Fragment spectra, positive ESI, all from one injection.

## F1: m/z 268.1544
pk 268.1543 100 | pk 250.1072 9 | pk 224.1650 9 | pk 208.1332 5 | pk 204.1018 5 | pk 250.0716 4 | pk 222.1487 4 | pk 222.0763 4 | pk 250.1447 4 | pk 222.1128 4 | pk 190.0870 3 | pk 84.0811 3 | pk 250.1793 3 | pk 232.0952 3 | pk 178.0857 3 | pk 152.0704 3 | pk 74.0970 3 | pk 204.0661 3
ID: The ion is C14H22NO4+. Estimated probability 0.99. It comes off at 1.9 min.
Peaks: 268.1543 = C14H22NO4+ (precursor); 250.1447 = C14H20NO3+ loss of H2O; 224.1650 = C13H22NO2+ loss of CO2; 222.1487 = C13H20NO2+ loss of CH2O2; 222.1128 = C12H16NO3+ loss of C2H6O; 208.1332 = C12H18NO2+ loss of C2H4O2; 204.1018 = C12H14NO2+ loss of C2H8O2; 190.0870 = C11H12NO2+ loss of C3H10O2; 152.0704 = C8H10NO2+; 84.0811 = C5H10N+; 74.0970 = C4H12N+

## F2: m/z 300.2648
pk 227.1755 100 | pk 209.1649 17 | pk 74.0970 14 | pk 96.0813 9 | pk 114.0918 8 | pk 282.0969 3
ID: Best ion formula, uncertain: C16H34N3O2+. Estimated probability 0.67. It comes off at 1.9 min.
Peaks: 227.1755 = C12H23N2O2+ loss of C4H11N; 114.0918 = C6H12NO+; 96.0813 = C6H10N+; 74.0970 = C4H12N+

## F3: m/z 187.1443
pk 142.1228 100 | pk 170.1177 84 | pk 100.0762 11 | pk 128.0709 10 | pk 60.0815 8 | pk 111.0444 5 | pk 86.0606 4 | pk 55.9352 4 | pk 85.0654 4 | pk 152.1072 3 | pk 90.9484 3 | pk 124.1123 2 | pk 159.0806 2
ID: [M+H]+ of C9H18N2O2; best candidate, uncertain: N'-propylhexanediamide, CCCNC(=O)CCCCC(N)=O. Estimated probability 0.57. It comes off at 1.9 min.
Candidates for C9H18N2O2 [M+H]+, with the chance of each: 57% N'-propylhexanediamide, CCCNC(=O)CCCCC(N)=O; 43% something else
Peaks: 170.1177 = C9H16NO2+ loss of NH3; 142.1228 = C8H16NO+ loss of CH3NO; 128.0709 = C6H10NO2+ loss of C3H9N; 100.0762 = C5H10NO+ loss of C4H9NO; 86.0606 = C4H8NO+; 60.0815 = C3H10N+

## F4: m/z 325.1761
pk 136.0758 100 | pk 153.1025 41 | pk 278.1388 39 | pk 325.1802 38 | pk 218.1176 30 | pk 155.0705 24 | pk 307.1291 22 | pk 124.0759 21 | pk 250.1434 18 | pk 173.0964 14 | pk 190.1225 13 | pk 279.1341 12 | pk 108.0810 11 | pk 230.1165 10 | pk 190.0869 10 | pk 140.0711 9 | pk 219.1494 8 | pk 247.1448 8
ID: Best ion formula, uncertain: C16H25N2O5+. Estimated probability 0.60. It comes off at 1.9 min.
Peaks: 325.1802 = C16H25N2O5+ (precursor); 279.1341 = C14H19N2O4+ loss of C2H6O; 278.1388 = C15H20NO4+ loss of CH5NO; 247.1448 = C14H19N2O2+ loss of C2H6O3; 219.1494 = C13H19N2O+; 218.1176 = C13H16NO2+; 190.1225 = C12H16NO+; 190.0869 = C11H12NO2+; 173.0964 = C12H13O+; 155.0705 = C8H11O3+; 153.1025 = C8H13N2O+; 140.0711 = C7H10NO2+; 136.0758 = C8H10NO+; 124.0759 = C7H10NO+; 108.0810 = C7H10N+

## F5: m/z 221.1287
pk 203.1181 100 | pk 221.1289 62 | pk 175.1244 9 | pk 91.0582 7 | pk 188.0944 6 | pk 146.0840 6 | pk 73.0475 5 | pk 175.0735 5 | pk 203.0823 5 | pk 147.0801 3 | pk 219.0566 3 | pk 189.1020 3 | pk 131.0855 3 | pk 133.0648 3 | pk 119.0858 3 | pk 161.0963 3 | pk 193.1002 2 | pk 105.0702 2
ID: C12H17N2O2+; most likely C12H16N2O2 as [M+H]+. No structure assigned. Estimated probability 0.86. It comes off at 1.9 min.
Peaks: 221.1289 = C12H17N2O2+ (precursor); 203.1181 = C12H15N2O+ loss of H2O; 175.1244 = C11H15N2+ loss of CH2O2

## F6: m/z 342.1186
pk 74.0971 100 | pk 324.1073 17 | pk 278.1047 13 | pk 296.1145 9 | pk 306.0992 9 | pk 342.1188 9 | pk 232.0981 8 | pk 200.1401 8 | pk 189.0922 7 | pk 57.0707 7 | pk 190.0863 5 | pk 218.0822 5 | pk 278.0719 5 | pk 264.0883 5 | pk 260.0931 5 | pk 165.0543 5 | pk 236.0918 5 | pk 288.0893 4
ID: C15H20NO8+; most likely C15H19NO8 as [M+H]+. No structure assigned. Estimated probability 0.87. It comes off at 1.9 min.
Peaks: 342.1188 = C15H20NO8+ (precursor); 306.0992 = C15H16NO6+ loss of 2 H2O; 296.1145 = C14H18NO6+ loss of CH2O2; 264.0883 = C13H14NO5+ loss of C2H6O3; 260.0931 = C14H14NO4+ loss of CH6O4; 236.0918 = C12H14NO4+; 232.0981 = C13H14NO3+; 218.0822 = C12H12NO3+; 190.0863 = C11H12NO2+; 189.0922 = C12H13O2+; 165.0543 = C9H9O3+; 74.0971 = C4H12N+; 57.0707 = C4H9+

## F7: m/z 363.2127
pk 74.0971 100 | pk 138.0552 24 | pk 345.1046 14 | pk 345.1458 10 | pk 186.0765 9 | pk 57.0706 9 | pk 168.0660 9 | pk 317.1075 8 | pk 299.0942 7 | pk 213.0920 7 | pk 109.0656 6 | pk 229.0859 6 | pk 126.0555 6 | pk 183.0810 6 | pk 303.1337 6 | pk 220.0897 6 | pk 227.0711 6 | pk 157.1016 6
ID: By mass alone: 157.1016 C12H13+, 138.0552 C7H8NO2+, 126.0555 C6H8NO2+, 109.0656 C7H9O+, 74.0971 C4H12N+. Ranked ion formulas (unconfirmed): C16H31N2O7+ (score 0.25, explains 49%). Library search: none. It comes off at 2.0 min.

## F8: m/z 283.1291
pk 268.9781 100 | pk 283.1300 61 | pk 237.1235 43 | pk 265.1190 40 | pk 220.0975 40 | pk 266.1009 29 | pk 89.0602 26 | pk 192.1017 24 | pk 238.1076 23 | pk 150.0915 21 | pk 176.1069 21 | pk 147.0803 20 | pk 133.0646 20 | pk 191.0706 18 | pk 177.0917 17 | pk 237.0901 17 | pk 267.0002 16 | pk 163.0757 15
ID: Best ion formula, uncertain: C13H19N2O5+. Estimated probability 0.55. It comes off at 2.0 min.
Peaks: 283.1300 = C13H19N2O5+ (precursor); 265.1190 = C13H17N2O4+ loss of H2O; 238.1076 = C12H16NO4+ loss of CH3NO; 237.1235 = C12H17N2O3+ loss of CH2O2; 220.0975 = C12H14NO3+ loss of CH5NO2; 192.1017 = C11H14NO2+ loss of C2H5NO3; 191.0706 = C11H11O3+ loss of C2H8N2O2; 177.0917 = C11H13O2+; 176.1069 = C11H14NO+; 163.0757 = C10H11O2+; 150.0915 = C9H12NO+; 147.0803 = C10H11O+; 133.0646 = C9H9O+; 89.0602 = C4H9O2+

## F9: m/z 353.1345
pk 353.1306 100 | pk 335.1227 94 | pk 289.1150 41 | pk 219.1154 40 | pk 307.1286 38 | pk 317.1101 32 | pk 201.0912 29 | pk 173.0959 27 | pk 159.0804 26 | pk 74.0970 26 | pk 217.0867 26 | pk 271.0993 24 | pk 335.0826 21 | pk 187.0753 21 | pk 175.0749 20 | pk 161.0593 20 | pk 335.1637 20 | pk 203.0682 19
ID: By mass alone: 74.0970 C4H12N+. No confident formula. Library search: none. It comes off at 2.0 min.

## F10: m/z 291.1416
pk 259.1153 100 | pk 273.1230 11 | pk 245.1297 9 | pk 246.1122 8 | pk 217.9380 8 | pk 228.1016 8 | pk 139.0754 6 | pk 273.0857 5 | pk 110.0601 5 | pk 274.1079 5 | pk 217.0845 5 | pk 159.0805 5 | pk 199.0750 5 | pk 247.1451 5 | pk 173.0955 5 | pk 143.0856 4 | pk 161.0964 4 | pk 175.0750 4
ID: Precursor loses CH4O to 259.1153. By mass alone: 110.0601 C6H8NO+. No confident formula. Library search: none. It comes off at 2.0 min.

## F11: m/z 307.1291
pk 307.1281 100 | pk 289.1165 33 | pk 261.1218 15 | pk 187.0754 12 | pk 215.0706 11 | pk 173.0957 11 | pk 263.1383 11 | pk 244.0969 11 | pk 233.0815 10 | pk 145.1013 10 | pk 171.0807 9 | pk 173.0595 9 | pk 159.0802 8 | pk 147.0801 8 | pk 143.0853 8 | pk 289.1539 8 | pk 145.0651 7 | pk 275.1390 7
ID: By mass alone: 171.0807 C12H11O+, 145.1013 C11H13+. No confident formula. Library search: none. It comes off at 2.0 min.

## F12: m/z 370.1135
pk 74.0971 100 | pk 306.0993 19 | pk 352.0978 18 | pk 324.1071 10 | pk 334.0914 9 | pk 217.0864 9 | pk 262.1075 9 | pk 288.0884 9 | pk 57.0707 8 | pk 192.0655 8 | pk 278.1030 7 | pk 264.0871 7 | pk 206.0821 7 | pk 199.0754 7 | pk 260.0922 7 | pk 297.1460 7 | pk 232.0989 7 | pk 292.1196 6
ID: C16H20NO9+; most likely C16H19NO9 as [M+H]+. No structure assigned. Estimated probability 0.71. It comes off at 2.0 min.
Peaks: 306.0993 = C15H16NO6+ loss of CH2O2 + H2O; 292.1196 = C15H18NO5+ loss of CH2O4; 288.0884 = C15H14NO5+ loss of CH6O4; 278.1030 = C14H16NO5+ loss of C2H4O4; 264.0871 = C13H14NO5+; 262.1075 = C14H16NO4+; 260.0922 = C14H14NO4+; 217.0864 = C13H13O3+; 206.0821 = C11H12NO3+; 199.0754 = C13H11O2+; 192.0655 = C10H10NO3+; 74.0971 = C4H12N+; 57.0707 = C4H9+

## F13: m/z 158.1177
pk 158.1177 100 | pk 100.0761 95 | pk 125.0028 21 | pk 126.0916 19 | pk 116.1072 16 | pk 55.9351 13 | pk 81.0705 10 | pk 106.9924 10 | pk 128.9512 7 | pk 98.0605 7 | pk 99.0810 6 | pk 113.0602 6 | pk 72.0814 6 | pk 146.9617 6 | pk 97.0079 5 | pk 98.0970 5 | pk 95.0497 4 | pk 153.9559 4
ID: C8H16NO2+; most likely C8H15NO2 as [M+H]+. No structure assigned. Estimated probability 0.72. It comes off at 2.0 min.
Peaks: 158.1177 = C8H16NO2+ (precursor); 126.0916 = C7H12NO+ loss of CH4O; 116.1072 = C6H14NO+ loss of C2H2O; 113.0602 = C6H9O2+ loss of C2H7N; 100.0761 = C5H10NO+ loss of C3H6O; 99.0810 = C6H11O+ loss of C2H5NO; 98.0970 = C6H12N+ loss of C2H4O2; 98.0605 = C5H8NO+ loss of C3H8O; 95.0497 = C6H7O+ loss of C2H9NO; 81.0705 = C6H9+ loss of C2H7NO2; 72.0814 = C4H10N+ loss of C4H6O2

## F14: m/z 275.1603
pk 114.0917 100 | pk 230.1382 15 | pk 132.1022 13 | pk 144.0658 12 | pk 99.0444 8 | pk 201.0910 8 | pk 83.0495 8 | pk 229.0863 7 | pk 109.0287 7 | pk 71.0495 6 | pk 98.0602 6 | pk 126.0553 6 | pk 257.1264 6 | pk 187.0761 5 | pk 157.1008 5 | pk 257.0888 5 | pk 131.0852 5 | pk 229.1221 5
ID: C12H23N2O5+; most likely C12H22N2O5 as [M+H]+. No structure assigned. Estimated probability 0.82. It comes off at 2.0 min.
Peaks: 144.0658 = C6H10NO3+; 132.1022 = C6H14NO2+; 131.0852 = C10H11+; 126.0553 = C6H8NO2+; 114.0917 = C6H12NO+; 109.0287 = C6H5O2+; 99.0444 = C5H7O2+; 98.0602 = C5H8NO+; 83.0495 = C5H7O+; 71.0495 = C4H7O+

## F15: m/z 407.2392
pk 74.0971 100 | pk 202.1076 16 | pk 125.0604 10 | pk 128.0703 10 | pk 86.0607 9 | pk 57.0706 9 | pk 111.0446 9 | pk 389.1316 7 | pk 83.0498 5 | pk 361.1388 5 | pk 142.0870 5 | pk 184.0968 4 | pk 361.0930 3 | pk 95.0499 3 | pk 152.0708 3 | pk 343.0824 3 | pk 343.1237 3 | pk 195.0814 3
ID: Best ion formula, uncertain: C18H35N2O8+. This ion alone may not settle the call. Estimated probability 0.51. It comes off at 2.0 min.
Peaks: 202.1076 = C9H16NO4+; 184.0968 = C9H14NO3+; 142.0870 = C7H12NO2+; 128.0703 = C6H10NO2+; 125.0604 = C7H9O2+; 111.0446 = C6H7O2+; 86.0607 = C4H8NO+; 83.0498 = C5H7O+; 74.0971 = C4H12N+; 57.0706 = C4H9+

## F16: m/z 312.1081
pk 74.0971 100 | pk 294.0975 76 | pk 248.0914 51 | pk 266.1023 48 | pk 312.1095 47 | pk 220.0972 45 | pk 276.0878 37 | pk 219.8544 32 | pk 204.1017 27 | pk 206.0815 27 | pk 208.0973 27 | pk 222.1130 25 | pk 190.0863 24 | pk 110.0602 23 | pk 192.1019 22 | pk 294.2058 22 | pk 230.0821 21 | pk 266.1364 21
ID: C14H18NO7+; most likely C14H17NO7 as [M+H]+. No structure assigned. Estimated probability 0.82. It comes off at 2.0 min.
Peaks: 312.1095 = C14H18NO7+ (precursor); 294.0975 = C14H16NO6+ loss of H2O; 276.0878 = C14H14NO5+ loss of 2 H2O; 230.0821 = C13H12NO3+ loss of CH6O4; 222.1130 = C12H16NO3+ loss of C2H2O4; 220.0972 = C12H14NO3+ loss of C2H4O4; 208.0973 = C11H14NO3+; 206.0815 = C11H12NO3+; 192.1019 = C11H14NO2+; 190.0863 = C11H12NO2+; 110.0602 = C6H8NO+; 74.0971 = C4H12N+

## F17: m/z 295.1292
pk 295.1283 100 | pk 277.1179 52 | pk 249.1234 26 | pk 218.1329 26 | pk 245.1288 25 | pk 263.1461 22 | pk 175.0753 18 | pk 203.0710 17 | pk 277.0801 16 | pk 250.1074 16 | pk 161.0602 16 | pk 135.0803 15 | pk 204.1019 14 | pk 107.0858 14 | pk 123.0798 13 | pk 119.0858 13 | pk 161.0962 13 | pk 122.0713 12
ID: The ion is C14H19N2O5+. Estimated probability 0.97. It comes off at 2.0 min.
Candidates for C14H18N2O5 [M+H]+, with the chance of each: 6% NC(=O)CCC(C(=O)O)N1C(=O)C2C3CCC(C3)C2C1=O; 4% NC(=O)C(CCC(=O)O)N1C(=O)C2C3CCC(C3)C2C1=O; 90% something else
Peaks: 295.1283 = C14H19N2O5+ (precursor); 250.1074 = C13H16NO4+ loss of CH3NO; 249.1234 = C13H17N2O3+ loss of CH2O2; 204.1019 = C12H14NO2+ loss of C2H5NO3; 203.0710 = C12H11O3+ loss of C2H8N2O2; 175.0753 = C11H11O2+; 161.0962 = C11H13O+; 161.0602 = C10H9O2+; 135.0803 = C9H11O+; 119.0858 = C9H11+; 107.0858 = C8H11+

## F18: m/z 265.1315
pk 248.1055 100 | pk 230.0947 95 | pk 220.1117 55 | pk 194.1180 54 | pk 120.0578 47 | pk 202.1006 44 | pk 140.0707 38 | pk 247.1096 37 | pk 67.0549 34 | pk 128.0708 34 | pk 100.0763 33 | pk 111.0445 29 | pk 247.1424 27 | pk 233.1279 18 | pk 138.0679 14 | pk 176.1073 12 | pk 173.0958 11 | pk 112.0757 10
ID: Best ion formula, uncertain: C12H22KN2O2+. This ion alone may not settle the call. Estimated probability 0.86. It comes off at 2.1 min.
Peaks: 248.1055 = C12H19KNO2+ loss of NH3; 230.0947 = C12H17KNO+ loss of H2O + NH3; 202.1006 = C11H17KN+ loss of CH5NO2; 194.1180 = C11H16NO2+ loss of CH6KN; 176.1073 = C11H14NO+ loss of CH8KNO; 140.0707 = C7H10NO2+; 138.0679 = C6H13KN+; 128.0708 = C6H10NO2+; 120.0578 = C8H8O+•; 112.0757 = C6H10NO+; 111.0445 = C6H7O2+; 100.0763 = C5H10NO+; 67.0549 = C5H7+

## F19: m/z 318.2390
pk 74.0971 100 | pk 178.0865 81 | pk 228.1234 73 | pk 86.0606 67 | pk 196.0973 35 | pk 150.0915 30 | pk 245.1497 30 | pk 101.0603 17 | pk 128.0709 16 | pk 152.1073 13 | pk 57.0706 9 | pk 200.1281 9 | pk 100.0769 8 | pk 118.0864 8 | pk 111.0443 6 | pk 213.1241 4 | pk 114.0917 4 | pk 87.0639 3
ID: Best ion formula, uncertain: C15H32N3O4+. Estimated probability 0.54. It comes off at 2.1 min.
Peaks: 245.1497 = C11H21N2O4+ loss of C4H11N; 200.1281 = C10H18NO3+; 152.1073 = C9H14NO+; 150.0915 = C9H12NO+; 128.0709 = C6H10NO2+; 118.0864 = C5H12NO2+; 111.0443 = C6H7O2+; 101.0603 = C5H9O2+; 100.0769 = C5H10NO+; 86.0606 = C4H8NO+; 74.0971 = C4H12N+; 57.0706 = C4H9+

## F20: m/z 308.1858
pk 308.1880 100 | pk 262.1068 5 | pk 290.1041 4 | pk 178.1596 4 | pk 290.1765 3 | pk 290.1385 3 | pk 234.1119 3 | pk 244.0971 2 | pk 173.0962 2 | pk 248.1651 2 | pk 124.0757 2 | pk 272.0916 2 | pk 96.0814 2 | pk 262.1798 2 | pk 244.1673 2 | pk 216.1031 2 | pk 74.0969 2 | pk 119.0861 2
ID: The ion is C17H26NO4+. It comes off at 2.1 min.

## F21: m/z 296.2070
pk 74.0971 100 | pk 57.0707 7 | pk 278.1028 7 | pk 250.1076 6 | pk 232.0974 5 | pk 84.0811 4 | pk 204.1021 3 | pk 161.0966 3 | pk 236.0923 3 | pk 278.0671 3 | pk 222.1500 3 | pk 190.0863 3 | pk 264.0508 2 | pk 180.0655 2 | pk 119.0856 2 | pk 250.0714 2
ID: By mass alone: 74.0971 C4H12N+. Ranked ion formulas (unconfirmed): C13H30NO6+ (score 0.51, explains 48%). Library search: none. It comes off at 2.1 min.

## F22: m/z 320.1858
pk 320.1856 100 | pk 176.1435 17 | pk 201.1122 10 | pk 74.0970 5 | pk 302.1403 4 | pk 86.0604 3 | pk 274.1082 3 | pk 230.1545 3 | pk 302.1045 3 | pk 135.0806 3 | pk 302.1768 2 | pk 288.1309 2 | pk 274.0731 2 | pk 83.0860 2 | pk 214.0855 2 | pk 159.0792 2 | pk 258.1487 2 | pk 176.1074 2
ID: C18H26NO4+; most likely C18H25NO4 as [M+H]+. No structure assigned. Estimated probability 0.72. It comes off at 2.2 min.
Peaks: 320.1856 = C18H26NO4+ (precursor); 302.1768 = C18H24NO3+ loss of H2O; 230.1545 = C15H20NO+ loss of C3H6O3; 201.1122 = C10H17O4+; 176.1435 = C12H18N+; 176.1074 = C11H14NO+; 135.0806 = C9H11O+; 86.0604 = C4H8NO+; 83.0860 = C6H11+; 74.0970 = C4H12N+

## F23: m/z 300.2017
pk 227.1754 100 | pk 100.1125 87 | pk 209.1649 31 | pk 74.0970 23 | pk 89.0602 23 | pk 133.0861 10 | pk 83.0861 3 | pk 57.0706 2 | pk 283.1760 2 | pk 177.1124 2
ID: The ion is C12H30NO7+. Class: Organooxygen compounds. Estimated probability 1.00. It comes off at 2.2 min.
Peaks: 133.0861 = C6H13O3+; 89.0602 = C4H9O2+

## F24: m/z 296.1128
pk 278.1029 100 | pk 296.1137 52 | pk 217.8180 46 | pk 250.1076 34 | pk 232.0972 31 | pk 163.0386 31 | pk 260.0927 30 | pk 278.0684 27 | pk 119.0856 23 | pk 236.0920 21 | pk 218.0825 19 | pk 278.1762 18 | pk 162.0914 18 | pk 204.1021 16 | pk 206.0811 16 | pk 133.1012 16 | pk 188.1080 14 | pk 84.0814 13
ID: C14H18NO6+; most likely C14H17NO6 as [M+H]+. No structure assigned. Estimated probability 0.71. It comes off at 2.2 min.
Candidates for C14H17NO6 [M+H]+, with the chance of each: 26% O=C(O)CCC(C(=O)O)N1C(=O)C2C3CCC(C3)C2C1=O; 16% CCC=C1C=CC(=O)C(O)C12C(=O)N(C=O)C(C)(O)C2O; 8% O=C(O)CCCC(C(=O)O)N1C(=O)C2CC=CCC2C1=O; 50% something else
Peaks: 296.1137 = C14H18NO6+ (precursor); 278.1029 = C14H16NO5+ loss of H2O; 260.0927 = C14H14NO4+ loss of 2 H2O; 250.1076 = C13H16NO4+ loss of CH2O2; 236.0920 = C12H14NO4+ loss of C2H4O2; 232.0972 = C13H14NO3+ loss of CH2O2 + H2O; 218.0825 = C12H12NO3+ loss of C2H6O3; 206.0811 = C11H12NO3+ loss of C3H6O3; 204.1021 = C12H14NO2+ loss of C2H4O4; 188.1080 = C12H14NO+; 163.0386 = C9H7O3+; 162.0914 = C10H12NO+; 133.1012 = C10H13+; 119.0856 = C9H11+; 84.0814 = C5H10N+

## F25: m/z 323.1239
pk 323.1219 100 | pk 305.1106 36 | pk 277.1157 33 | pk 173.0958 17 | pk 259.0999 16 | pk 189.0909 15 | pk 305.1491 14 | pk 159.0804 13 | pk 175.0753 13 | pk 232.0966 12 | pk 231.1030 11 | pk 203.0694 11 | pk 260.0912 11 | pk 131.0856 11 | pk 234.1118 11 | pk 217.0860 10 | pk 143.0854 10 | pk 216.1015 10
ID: By mass alone: 131.0856 C10H11+. No confident formula. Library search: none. It comes off at 2.3 min.

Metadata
Source given for the study: environmental samples
MS platform: Q Exactive HF
Preparation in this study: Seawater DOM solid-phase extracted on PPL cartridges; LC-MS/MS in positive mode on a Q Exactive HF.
Sample: material: seawater dissolved organic matter; extract: PPL solid-phase extraction; setting: incubation experiment E3; method: LC-MS/MS positive mode, Q Exactive HF
Dataset: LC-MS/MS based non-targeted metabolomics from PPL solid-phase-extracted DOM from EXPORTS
Keywords: DOM, LC-MS/MS
